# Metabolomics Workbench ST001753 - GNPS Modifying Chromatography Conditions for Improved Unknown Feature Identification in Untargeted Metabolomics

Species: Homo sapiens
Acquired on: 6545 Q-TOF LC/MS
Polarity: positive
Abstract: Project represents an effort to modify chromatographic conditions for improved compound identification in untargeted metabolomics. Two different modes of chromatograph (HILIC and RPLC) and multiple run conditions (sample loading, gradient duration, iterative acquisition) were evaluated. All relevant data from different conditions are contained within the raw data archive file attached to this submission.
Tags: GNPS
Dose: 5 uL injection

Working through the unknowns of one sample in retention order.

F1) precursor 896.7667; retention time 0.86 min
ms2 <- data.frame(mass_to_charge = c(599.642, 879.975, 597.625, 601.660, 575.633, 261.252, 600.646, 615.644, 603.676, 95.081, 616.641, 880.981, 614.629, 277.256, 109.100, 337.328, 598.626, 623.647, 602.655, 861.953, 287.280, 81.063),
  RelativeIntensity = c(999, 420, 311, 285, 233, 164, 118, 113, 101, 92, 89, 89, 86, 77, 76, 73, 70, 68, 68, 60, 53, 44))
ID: The ion is C57H102NO6+. A better scan would help confirm this.

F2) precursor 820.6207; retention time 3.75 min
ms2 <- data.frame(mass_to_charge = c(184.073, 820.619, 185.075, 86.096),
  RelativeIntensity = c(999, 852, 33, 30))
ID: Ion C48H87NO7P+, likely [M+H]+ of C48H86NO7P; structure open. Confidence 0.85.
Assigned peaks: 820.619 = precursor; 184.073 = C5H15NO4P+

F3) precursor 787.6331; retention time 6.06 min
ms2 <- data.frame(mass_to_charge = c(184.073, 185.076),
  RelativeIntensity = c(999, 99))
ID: Tentative composition C44H88N2O7P+. Confidence 0.58.
Assigned peaks: 184.073 = C5H15NO4P+

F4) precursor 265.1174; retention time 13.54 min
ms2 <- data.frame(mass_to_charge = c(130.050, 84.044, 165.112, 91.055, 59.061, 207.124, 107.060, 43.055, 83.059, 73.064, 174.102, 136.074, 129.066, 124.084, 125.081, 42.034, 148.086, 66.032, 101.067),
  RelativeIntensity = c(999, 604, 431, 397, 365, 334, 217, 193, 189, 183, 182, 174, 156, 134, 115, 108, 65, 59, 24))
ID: [M+H]+ of C13H16N2O4; best candidate, uncertain: Phenylacetylglutamine, NC(=O)CCC(NC(=O)Cc1ccccc1)C(=O)O. Class: Carboxylic acids and derivatives. Confidence 0.68.
Structure candidates for C13H16N2O4 [M+H]+, most likely first: Phenylacetylglutamine, NC(=O)CCC(NC(=O)Cc1ccccc1)C(=O)O: 0.68; other: 0.32
Assigned peaks: 207.124 = C12H17NO2+•; 130.050 = C5H8NO3+; 129.066 = C5H9N2O2+; 107.060 = C6H7N2+; 91.055 = C7H7+; 84.044 = C4H6NO+; 83.059 = C4H7N2+; 73.064 = C4H9O+; 59.061 = C2H7N2+; 43.055 = C3H7+; 42.034 = C2H4N+

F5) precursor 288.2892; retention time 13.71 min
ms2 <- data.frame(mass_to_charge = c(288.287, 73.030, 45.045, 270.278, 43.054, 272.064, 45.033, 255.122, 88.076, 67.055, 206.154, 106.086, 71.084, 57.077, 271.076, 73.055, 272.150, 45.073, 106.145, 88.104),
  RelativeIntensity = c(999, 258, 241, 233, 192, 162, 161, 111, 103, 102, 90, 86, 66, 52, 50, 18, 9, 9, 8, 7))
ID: Tentative composition C17H38NO2+.

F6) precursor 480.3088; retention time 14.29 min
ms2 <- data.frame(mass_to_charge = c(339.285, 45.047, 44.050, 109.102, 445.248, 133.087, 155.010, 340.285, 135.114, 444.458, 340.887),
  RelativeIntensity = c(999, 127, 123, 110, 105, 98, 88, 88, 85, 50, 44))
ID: The ion is C23H47NO7P+. A better scan would help confirm this.

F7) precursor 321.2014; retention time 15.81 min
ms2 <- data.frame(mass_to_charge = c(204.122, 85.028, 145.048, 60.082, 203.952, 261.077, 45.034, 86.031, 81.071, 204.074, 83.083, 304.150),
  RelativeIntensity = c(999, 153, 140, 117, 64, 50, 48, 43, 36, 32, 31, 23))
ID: Tentative composition C14H29N2O6+. Confidence 0.67.
Assigned peaks: 204.122 = C9H18NO4+; 145.048 = C6H9O4+; 85.028 = C4H5O2+; 60.082 = C3H10N+; 45.034 = C2H5O+

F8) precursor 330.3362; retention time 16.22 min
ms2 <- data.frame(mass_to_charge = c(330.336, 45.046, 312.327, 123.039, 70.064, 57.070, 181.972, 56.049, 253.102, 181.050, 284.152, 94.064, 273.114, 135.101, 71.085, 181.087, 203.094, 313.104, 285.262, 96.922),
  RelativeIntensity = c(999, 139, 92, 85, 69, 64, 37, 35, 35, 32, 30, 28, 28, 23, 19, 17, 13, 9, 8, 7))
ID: Tentative composition C20H44NO2+.

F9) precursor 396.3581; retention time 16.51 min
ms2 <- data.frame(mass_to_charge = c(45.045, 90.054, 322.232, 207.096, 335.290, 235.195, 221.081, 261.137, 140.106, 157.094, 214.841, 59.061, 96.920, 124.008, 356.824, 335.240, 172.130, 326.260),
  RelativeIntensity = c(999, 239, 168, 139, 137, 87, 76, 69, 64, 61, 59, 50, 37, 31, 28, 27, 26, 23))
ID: Fragments with one fitting formula: 90.054 C3H8NO2+, 59.061 C2H7N2+. Ranked ion formulas (unconfirmed): C23H46N3O2+ 0.08. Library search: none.

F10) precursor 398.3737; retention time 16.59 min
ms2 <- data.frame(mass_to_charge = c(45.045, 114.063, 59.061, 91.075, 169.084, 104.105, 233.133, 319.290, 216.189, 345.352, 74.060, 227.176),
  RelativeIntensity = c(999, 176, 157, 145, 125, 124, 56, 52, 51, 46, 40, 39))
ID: Fragments with one fitting formula: 91.075 C4H11O2+, 59.061 C2H7N2+. Ranked ion formulas (unconfirmed): C23H48N3O2+ 0.41. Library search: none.

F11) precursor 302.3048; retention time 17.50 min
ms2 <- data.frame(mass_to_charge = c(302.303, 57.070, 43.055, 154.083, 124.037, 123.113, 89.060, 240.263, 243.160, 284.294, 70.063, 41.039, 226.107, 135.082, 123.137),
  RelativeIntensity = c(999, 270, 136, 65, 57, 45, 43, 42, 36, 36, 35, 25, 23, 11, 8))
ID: Tentative composition C18H40NO2+. Confidence 0.90.
Structure candidates for C18H39NO2 [M+H]+, most likely first: 2,2'-(Tetradecylimino)diethanol, CCCCCCCCCCCCCCN(CCO)CCO: 0.10; other: 0.90
Assigned peaks: 302.303 = precursor; 284.294 = C18H38NO+ loss of H2O; 57.070 = C4H9+; 43.055 = C3H7+; 41.039 = C3H5+

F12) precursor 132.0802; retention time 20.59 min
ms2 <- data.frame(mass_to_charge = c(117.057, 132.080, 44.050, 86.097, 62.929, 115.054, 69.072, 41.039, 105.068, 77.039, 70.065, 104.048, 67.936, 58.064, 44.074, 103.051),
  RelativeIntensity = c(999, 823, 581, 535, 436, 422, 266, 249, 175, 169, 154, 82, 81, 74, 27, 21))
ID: Tentative composition C9H10N+. A better scan would help confirm this. Confidence 0.87.
Assigned peaks: 132.080 = precursor; 117.057 = C8H7N+•; 115.054 = C9H7+ loss of NH3; 77.039 = C6H5+ loss of C3H5N; 44.050 = C2H6N+ loss of C7H4; 41.039 = C3H5+ loss of C6H5N

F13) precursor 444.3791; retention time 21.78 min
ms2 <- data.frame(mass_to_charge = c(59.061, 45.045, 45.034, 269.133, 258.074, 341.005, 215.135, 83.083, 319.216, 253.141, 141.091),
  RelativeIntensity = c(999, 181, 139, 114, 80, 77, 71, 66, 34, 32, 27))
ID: Fragments with one fitting formula: 59.061 C2H7N2+, 45.034 C2H5O+. Ranked ion formulas (unconfirmed): C24H50N3O4+ 0.36. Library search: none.

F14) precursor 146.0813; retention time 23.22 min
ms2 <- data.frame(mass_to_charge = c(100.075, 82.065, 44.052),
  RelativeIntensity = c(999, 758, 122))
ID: Ion C6H12NO3+, likely [M+H]+ of C6H11NO3; structure open. Confidence 0.78.
Structure candidates for C6H11NO3 [M+H]+, most likely first: O=C(O)C1CCC(O)CN1: 0.24; (4-hydroxypyrrolidin-2-yl)methyl formate, O=COCC1CC(O)CN1: 0.10; 5-hydroxy-4-methylpyrrolidine-2-carboxylic acid, CC1CC(C(=O)O)NC1O: 0.05; other: 0.61
Assigned peaks: 100.075 = C5H10NO+ loss of CH2O2; 82.065 = C5H8N+ loss of CH2O2 + H2O

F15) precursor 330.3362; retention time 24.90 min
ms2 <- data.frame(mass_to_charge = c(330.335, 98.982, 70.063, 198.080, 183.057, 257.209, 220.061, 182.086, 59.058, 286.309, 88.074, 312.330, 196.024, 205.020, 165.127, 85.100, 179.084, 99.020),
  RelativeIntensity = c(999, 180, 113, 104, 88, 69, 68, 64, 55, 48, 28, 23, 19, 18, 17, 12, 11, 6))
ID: Tentative composition C20H44NO2+. A better scan would help confirm this.

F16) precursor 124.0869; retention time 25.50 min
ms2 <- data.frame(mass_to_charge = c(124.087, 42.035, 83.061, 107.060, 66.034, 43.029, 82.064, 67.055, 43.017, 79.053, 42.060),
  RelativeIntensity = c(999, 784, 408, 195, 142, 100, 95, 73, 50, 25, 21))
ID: The ion is C6H10N3+. Possibly formed in the source. Confidence 1.00.
Assigned peaks: 124.087 = precursor; 107.060 = C6H7N2+ loss of NH3; 83.061 = C4H7N2+ loss of C2H3N; 82.064 = C5H8N+ loss of CH2N2; 67.055 = C5H7+ loss of CH3N3; 66.034 = C4H4N+ loss of C2H6N2

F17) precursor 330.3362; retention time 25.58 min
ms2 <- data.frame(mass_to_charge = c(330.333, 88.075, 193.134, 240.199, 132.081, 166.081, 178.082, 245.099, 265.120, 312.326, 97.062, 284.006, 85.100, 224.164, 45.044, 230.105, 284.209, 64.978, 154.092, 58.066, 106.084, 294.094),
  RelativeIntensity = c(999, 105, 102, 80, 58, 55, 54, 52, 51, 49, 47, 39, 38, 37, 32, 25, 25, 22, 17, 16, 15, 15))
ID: Neutral losses: H2O to 312.326. Fragments with one fitting formula: 88.075 C4H10NO+, 58.066 C3H8N+. No confident formula. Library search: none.

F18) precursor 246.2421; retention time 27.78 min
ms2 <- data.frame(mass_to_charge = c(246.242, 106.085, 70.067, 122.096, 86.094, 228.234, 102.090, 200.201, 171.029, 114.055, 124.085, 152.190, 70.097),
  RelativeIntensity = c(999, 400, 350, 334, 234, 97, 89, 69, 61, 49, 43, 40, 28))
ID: Tentative composition C14H32NO2+.

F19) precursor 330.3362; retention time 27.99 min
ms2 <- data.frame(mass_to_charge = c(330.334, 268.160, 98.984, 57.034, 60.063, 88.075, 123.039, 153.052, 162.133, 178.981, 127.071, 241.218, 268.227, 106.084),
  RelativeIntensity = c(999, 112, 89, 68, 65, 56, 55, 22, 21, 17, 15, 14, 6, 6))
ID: Tentative composition C20H44NO2+. A better scan would help confirm this.

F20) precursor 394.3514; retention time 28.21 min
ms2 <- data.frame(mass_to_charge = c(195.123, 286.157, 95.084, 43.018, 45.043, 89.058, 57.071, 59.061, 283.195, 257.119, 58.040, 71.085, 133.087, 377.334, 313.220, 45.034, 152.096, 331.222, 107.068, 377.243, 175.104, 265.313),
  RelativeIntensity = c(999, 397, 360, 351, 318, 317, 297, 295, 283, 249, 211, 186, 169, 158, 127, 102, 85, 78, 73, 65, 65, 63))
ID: Fragments with one fitting formula: 133.087 C6H13O3+, 71.085 C5H11+, 59.061 C2H7N2+, 57.071 C4H9+, 45.034 C2H5O+, 43.018 C2H3O+. Often a marker: 133.087 (polyethylene glycol unit); isomers are possible. No confident formula. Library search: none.

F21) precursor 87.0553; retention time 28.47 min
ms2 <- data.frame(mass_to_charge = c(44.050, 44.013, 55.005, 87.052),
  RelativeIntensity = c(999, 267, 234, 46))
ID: Ion C3H7N2O+, likely [M+H]+ of C3H6N2O; structure open. Confidence 0.88.
Structure candidates for C3H6N2O [M+H]+, most likely first: 5,6-dihydro-2H-1,2,5-oxadiazine, C1=CNOCN1: 0.12; 3-oxopropanimidamide, N=C(N)CC=O: 0.07; 2-Imidazolidinone, O=C1NCCN1: 0.06; other: 0.75
Assigned peaks: 44.050 = C2H6N+ loss of HNCO; 44.013 = CH2NO+ loss of C2H5N

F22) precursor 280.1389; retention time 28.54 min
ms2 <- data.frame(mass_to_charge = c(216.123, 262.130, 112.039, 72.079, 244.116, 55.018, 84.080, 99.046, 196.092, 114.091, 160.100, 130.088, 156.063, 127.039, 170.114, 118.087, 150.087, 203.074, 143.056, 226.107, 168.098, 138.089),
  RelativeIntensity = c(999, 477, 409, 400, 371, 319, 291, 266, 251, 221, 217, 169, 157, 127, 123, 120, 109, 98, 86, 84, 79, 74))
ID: Tentative composition C11H22NO7+. Another ion of the same compound would help confirm this.
